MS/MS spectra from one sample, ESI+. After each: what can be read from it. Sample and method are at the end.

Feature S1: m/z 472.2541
57.071[11] <C4H9+>,
74.097[100],
86.097[3],
89.060[4] <C4H9O2+>,
100.112[4],
111.044[3],
128.071[2],
182.153[3],
196.133[5] <C11H18NO2+>,
210.149[8] <C12H20NO2+>,
214.143[5],
215.106[2],
242.175[2],
440.310[2],
472.259[28] <precursor>
Tentative composition C23H38NO9+. This spectrum alone may not be enough to confirm it. Estimated probability 0.53. Retention 284 s.

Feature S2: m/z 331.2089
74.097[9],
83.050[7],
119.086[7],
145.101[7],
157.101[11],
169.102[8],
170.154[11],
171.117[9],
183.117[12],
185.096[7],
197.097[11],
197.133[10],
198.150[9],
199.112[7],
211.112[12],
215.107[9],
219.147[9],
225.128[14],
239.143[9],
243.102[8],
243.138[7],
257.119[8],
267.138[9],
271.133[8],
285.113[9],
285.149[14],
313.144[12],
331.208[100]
Probably not a sample metabolite as such: calcium adduct ion, CaC15H35N2OS+. Estimated probability 0.58. Retention 284 s.

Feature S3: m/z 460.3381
57.071[10] <C4H9+>,
70.066[2],
74.097[100] <C4H12N+>,
89.060[4],
100.112[12] <C6H14N+>,
107.086[2],
109.065[3],
111.044[5] <C6H7O2+>,
114.092[9] <C6H12NO+>,
128.071[7] <C6H10NO2+>,
140.072[4] <C7H10NO2+>,
149.059[2],
159.117[2],
182.154[14] <C11H20NO+>,
210.149[60] <C12H20NO2+>,
227.176[5] <C12H23N2O2+>,
228.160[14] <C12H22NO3+>,
242.175[26] <C13H24NO3+>,
259.202[4] <C13H27N2O3+>,
337.213[16],
355.222[5],
369.238[16],
387.249[9] <C19H35N2O6+ loss of C4H11N>,
442.291[12]
Ion C23H46N3O6+, likely [M+NH4]+ of C23H42N2O6; structure open. Estimated probability 0.75. Retention 286 s.

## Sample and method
Source given for the study: environmental samples
Acquired on: Q Exactive
Study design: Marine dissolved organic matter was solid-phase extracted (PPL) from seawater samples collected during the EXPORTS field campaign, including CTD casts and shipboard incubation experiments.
Run details: method: LC-MS/MS positive mode, Q Exactive; material: seawater dissolved organic matter (PPL extract); setting: shipboard incubation experiment
Study: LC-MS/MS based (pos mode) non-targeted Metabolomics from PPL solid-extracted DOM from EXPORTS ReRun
